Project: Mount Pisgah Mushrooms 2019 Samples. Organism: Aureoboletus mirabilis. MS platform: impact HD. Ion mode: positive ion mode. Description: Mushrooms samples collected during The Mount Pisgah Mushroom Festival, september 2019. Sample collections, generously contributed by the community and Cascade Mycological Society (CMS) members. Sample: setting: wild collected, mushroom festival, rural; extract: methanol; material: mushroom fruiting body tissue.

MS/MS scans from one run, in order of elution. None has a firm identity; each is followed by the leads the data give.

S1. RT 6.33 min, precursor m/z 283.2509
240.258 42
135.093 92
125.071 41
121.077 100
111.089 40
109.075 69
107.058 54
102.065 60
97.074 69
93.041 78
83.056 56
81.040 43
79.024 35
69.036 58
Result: By mass alone: 125.071 C6H9N2O+.

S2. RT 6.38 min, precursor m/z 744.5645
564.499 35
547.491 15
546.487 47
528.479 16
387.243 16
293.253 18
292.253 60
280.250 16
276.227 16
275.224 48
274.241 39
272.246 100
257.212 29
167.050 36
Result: Neutral losses: C6H12O6 to 564.499. Ion formula probably C41H78NO10+. Some main peaks are unassigned, so the spectrum may be mixed.

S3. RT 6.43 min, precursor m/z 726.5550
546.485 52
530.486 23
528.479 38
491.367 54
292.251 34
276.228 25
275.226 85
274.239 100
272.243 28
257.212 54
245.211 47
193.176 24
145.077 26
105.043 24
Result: Likely the lipid HexCer 35:3;O3 (C41H75NO9, [M+H]+). A better scan would help confirm this.

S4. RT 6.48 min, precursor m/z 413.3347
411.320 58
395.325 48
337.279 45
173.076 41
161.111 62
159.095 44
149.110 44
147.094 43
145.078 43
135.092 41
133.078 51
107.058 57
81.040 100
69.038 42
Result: Neutral losses: H2O to 395.325.

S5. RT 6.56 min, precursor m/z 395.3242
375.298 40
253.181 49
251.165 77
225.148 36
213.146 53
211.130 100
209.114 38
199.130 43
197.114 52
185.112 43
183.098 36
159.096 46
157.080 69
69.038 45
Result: Not annotated.

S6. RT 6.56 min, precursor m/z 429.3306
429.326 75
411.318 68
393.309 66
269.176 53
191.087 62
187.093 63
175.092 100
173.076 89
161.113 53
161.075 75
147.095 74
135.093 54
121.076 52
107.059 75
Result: Neutral losses: H2O to 411.318, 2 H2O to 393.309. By mass alone: 121.076 C7H9N2+.

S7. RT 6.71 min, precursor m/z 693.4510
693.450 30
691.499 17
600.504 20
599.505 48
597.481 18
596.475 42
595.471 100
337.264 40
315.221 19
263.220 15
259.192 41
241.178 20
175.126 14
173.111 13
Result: Neutral losses: H3PO4 to 595.471. Ion formula probably C39H66O8P+. A better scan would help confirm this.

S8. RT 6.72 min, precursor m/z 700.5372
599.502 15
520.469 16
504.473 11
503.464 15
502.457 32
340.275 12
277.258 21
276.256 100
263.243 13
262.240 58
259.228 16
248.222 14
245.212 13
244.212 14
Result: Fragment formulas: 259.228 C15H31O3+, 248.222 C13H30NO3+, 245.212 C14H29O3+. Ion formula probably C39H74NO9+.

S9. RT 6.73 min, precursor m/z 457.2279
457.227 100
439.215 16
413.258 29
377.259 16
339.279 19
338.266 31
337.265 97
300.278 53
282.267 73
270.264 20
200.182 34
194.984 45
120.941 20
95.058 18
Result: Neutral losses: H2O to 439.215, HPO3 to 377.259.

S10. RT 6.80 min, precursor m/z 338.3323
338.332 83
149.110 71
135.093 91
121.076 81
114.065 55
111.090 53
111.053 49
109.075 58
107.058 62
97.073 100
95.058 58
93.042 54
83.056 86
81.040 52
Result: By mass alone: 121.076 C7H9N2+, 114.065 C4H8N3O+.

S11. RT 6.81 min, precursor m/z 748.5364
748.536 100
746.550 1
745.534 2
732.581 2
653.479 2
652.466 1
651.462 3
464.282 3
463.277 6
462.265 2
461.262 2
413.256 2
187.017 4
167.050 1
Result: Likely the lipid HexCer 35:3;O3 (C41H75NO9, [M+Na]+). Another ion of the same compound would help confirm this.

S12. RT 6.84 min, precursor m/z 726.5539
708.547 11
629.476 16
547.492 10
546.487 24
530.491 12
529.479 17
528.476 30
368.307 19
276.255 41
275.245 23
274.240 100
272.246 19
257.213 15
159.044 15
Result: Neutral losses: C6H12O6 to 546.487. Main product ions: 629.476 C39H65O6+, 546.487 C35H64NO3+, 529.479 C39H61+, 528.476 C35H62NO2+. Ion formula probably C41H76NO9+.

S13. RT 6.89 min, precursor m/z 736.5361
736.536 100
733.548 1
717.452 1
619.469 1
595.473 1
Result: Tentatively the lipid HexCer 34:2;O3 (C40H75NO9, [M+Na]+). Another ion of the same compound would help confirm this.

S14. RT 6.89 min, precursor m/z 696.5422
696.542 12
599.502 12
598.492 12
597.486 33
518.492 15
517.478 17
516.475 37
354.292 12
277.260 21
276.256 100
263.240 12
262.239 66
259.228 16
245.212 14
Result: Neutral losses: C6H12O6 to 516.475. Ion formula probably C40H74NO8+. Another ion of the same compound would help confirm this.

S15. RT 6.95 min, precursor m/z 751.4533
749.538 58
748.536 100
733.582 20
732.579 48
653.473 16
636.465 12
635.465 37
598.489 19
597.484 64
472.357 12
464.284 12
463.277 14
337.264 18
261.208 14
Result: Neutral losses: H3PO4 to 653.473. Fragment formulas: 653.473 C39H66NaO6+, 597.484 C37H66NaO4+, 463.277 C21H45NaO7P+. Ion formula probably C39H69NaO10P+.

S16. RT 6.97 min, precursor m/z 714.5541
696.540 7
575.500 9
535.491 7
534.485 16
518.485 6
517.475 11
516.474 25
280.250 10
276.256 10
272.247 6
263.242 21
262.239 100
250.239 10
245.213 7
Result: Peaks explained: 696.540 C40H74NO8+, 575.500 C37H67O4+, 262.239 C14H32NO3+. C40H76NO9+; most likely C40H75NO9 as [M+H]+. No structure assigned.

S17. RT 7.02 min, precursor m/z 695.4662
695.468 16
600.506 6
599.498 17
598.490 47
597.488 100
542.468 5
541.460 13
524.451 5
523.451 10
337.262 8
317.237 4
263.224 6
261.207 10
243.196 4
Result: Neutral losses: H3PO4 to 597.488. Main product ions: 597.488 C39H65O4+, 541.460 C36H61O3+, 261.207 C14H29O4+, 243.196 C14H27O3+. Ion formula probably C39H68O8P+.

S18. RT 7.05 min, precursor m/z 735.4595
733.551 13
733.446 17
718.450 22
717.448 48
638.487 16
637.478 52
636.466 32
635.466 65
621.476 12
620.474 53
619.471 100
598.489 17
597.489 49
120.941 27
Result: Neutral losses: H2O to 717.448. Ion formula probably C39H69NaO9P+. A better scan would help confirm this.

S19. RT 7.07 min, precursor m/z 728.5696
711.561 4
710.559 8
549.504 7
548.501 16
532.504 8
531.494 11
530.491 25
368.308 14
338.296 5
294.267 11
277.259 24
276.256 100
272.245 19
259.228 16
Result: Ion formula probably C41H78NO9+. A better scan would help confirm this.

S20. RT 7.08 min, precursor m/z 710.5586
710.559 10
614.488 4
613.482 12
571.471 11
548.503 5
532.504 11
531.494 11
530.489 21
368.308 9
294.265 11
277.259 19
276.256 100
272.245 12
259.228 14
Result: Ion formula probably C41H76NO8+. A better scan would help confirm this.

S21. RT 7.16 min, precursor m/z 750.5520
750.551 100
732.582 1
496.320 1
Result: Ion formula probably C41H77NNaO9+. A better scan would help confirm this.

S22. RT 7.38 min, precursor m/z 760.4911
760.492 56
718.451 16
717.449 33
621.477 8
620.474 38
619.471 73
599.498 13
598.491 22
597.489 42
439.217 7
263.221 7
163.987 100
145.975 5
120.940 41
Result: Neutral losses: C2H8NO4P to 619.471. Likely the lipid PE 36:5 (C41H72NO8P, [M+Na]+). Another ion of the same compound would help confirm this.

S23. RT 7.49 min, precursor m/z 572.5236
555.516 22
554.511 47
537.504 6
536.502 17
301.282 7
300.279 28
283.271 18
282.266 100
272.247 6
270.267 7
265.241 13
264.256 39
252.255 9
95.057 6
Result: Neutral losses: H2O to 554.511, 2 H2O to 536.502.

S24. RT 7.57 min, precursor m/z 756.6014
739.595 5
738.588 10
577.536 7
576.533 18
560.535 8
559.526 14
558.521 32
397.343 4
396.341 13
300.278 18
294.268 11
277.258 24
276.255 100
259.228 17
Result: Neutral losses: H2O to 738.588. Ion formula probably C43H82NO9+. A better scan would help confirm this.

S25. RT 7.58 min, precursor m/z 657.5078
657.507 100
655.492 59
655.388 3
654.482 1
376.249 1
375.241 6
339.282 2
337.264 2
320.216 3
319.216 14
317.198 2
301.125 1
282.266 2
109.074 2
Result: Ion formula probably C39H70NaO6+. The call may need more than this one scan.

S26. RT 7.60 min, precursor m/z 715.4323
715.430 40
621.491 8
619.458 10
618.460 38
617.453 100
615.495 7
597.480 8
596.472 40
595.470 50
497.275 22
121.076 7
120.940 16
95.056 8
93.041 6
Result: Neutral losses: H3PO4 to 617.453. Fragment formulas: 617.453 C39H62NaO4+, 595.470 C37H64NaO4+. Ion formula probably C39H65NaO8P+.

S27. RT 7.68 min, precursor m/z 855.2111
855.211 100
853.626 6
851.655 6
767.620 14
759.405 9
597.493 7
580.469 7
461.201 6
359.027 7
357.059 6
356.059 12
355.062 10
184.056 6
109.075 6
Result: Ion formula probably C42H40NaO18+.

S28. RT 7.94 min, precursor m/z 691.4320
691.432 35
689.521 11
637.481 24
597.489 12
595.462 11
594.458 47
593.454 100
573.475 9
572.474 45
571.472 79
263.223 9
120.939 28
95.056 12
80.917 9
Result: Neutral losses: H3PO4 to 593.454. Peaks explained: 593.454 C37H62NaO4+, 571.472 C35H64NaO4+, 263.223 C14H31O4+. Likely the lipid PA 34:4 (C37H65O8P, [M+Na]+).

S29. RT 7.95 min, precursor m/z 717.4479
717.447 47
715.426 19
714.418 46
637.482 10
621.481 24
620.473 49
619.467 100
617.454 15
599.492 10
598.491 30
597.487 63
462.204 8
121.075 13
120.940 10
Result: Neutral losses: H3PO4 to 619.467. Main product ions: 619.467 C39H64NaO4+, 597.487 C37H66NaO4+. Likely the lipid PA 36:5 (C39H67O8P, [M+Na]+).
